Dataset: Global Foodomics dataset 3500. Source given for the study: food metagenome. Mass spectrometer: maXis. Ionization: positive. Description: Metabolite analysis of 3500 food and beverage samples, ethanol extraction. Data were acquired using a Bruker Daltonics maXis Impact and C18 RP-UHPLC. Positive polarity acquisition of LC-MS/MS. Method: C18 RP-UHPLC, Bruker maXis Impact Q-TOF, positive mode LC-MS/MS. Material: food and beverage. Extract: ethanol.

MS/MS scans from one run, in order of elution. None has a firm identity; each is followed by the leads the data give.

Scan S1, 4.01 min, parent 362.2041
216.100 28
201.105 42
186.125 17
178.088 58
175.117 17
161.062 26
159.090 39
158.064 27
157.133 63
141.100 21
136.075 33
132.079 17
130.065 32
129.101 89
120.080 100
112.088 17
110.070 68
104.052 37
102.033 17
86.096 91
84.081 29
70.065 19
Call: Low-mass fragments fit 136.075 C8H10NO+, 130.065 C9H8N+, 110.070 C5H8N3+, 102.033 C7H4N+, 86.096 C5H12N+, 84.081 C5H10N+, 70.065 C4H8N+. No formula scored well. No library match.

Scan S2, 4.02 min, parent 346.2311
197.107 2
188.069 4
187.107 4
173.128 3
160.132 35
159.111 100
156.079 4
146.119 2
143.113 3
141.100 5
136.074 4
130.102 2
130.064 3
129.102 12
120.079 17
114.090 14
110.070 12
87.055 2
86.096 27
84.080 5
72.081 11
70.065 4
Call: Low-mass fragments fit 86.096 C5H12N+, 84.080 C5H10N+, 72.081 C4H10N+. No formula scored well. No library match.

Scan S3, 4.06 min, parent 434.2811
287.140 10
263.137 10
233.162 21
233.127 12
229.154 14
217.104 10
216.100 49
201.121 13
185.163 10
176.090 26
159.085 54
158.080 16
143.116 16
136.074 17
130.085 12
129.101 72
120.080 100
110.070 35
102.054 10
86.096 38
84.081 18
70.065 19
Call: Low-mass fragments fit 110.070 C5H8N3+, 102.054 C4H8NO2+, 86.096 C5H12N+, 84.081 C5H10N+, 70.065 C4H8N+. No formula scored well. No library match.

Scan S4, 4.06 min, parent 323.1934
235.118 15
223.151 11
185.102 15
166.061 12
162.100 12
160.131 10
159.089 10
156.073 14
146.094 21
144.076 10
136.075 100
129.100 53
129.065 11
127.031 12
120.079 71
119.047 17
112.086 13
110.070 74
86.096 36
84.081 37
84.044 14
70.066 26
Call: Low-mass fragments fit 144.076 C5H10N3O2+, 129.065 C5H9N2O2+, 112.086 C5H10N3+, 110.070 C5H8N3+, 86.096 C5H12N+, 84.081 C5H10N+, 84.044 C4H6NO+, 70.066 C4H8N+. No formula scored well. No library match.

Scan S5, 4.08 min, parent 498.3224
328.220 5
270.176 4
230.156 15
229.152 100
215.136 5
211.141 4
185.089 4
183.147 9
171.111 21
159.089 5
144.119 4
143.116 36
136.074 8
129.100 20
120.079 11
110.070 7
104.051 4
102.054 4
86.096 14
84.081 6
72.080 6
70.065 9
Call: Low-mass fragments fit 86.096 C5H12N+, 84.081 C5H10N+, 72.080 C4H10N+, 70.065 C4H8N+. No formula scored well. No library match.

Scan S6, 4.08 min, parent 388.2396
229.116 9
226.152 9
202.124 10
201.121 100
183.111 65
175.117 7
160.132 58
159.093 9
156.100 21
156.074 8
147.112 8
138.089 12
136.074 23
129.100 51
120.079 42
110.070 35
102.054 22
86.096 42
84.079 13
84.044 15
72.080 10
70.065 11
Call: Low-mass fragments fit 147.112 C6H15N2O2+, 86.096 C5H12N+, 84.044 C4H6NO+, 72.080 C4H10N+, 70.065 C4H8N+. No formula scored well. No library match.

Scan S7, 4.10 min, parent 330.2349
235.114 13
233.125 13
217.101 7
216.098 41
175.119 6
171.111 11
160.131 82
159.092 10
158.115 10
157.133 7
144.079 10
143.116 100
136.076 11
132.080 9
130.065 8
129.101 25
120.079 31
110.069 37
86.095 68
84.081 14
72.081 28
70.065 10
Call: Low-mass fragments fit 130.065 C9H8N+, 84.081 C5H10N+, 72.081 C4H10N+, 70.065 C4H8N+. No formula scored well. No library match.

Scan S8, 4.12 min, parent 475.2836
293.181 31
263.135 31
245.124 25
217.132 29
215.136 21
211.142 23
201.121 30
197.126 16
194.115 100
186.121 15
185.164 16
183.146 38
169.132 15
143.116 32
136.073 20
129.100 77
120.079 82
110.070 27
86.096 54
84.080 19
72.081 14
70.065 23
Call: Low-mass fragments fit 86.096 C5H12N+, 84.080 C5H10N+, 72.081 C4H10N+, 70.065 C4H8N+. No formula scored well. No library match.

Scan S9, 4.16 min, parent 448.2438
413.258 21
386.172 16 C22H26O6+•
356.226 13
243.143 21
239.149 26 C10H23O6+
226.117 48 C10H16N3O3+
209.092 23 C10H13N2O3+
201.122 17
197.126 16
188.068 23
173.127 18
170.059 14 C11H8NO+
159.090 36
136.074 26
129.100 100
120.080 61
110.070 30
102.054 21
86.096 46 C5H12N+
84.080 21 C5H10N+
84.044 18 C4H6NO+
70.065 15 C4H8N+
Call: Best ion formula, uncertain: C23H34N3O6+. Another ion of the same compound would help confirm this. Confidence 0.74.

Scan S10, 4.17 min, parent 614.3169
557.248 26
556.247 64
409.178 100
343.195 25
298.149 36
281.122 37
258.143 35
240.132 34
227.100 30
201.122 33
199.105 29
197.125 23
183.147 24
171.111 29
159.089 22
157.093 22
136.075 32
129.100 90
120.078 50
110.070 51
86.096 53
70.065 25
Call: Low-mass fragments fit 136.075 C8H10NO+, 86.096 C5H12N+, 70.065 C4H8N+. No formula scored well. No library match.

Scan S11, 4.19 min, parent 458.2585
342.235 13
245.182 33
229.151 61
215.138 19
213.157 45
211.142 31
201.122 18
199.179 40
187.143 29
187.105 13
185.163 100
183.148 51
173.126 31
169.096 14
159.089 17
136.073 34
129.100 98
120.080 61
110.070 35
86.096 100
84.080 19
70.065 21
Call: Low-mass fragments fit 110.070 C5H8N3+, 86.096 C5H12N+, 84.080 C5H10N+, 70.065 C4H8N+. No formula scored well. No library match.

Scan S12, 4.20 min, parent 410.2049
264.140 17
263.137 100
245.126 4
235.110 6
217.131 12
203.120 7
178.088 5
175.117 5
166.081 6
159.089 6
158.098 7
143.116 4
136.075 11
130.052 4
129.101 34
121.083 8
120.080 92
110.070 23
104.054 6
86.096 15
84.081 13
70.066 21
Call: Low-mass fragments fit 110.070 C5H8N3+, 86.096 C5H12N+, 84.081 C5H10N+, 70.066 C4H8N+. No formula scored well. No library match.

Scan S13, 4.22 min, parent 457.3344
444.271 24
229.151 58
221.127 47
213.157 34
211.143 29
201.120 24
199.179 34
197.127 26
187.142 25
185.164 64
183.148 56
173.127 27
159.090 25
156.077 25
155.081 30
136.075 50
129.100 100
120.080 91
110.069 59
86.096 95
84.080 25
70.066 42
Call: Low-mass fragments fit 159.090 C10H11N2+, 86.096 C5H12N+, 84.080 C5H10N+. No formula scored well. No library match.

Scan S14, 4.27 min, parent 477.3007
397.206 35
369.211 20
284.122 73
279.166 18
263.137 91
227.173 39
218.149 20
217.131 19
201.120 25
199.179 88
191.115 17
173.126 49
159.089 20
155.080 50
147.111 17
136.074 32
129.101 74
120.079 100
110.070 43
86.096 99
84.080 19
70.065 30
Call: Low-mass fragments fit 110.070 C5H8N3+, 86.096 C5H12N+, 84.080 C5H10N+, 70.065 C4H8N+. No formula scored well. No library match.

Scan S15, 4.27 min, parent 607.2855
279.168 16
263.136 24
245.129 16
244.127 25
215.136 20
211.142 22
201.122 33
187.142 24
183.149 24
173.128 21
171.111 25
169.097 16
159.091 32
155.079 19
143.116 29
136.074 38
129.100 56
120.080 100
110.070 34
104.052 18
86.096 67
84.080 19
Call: Low-mass fragments fit 173.128 C8H17N2O2+, 159.091 C10H11N2+, 86.096 C5H12N+, 84.080 C5H10N+. No formula scored well. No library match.
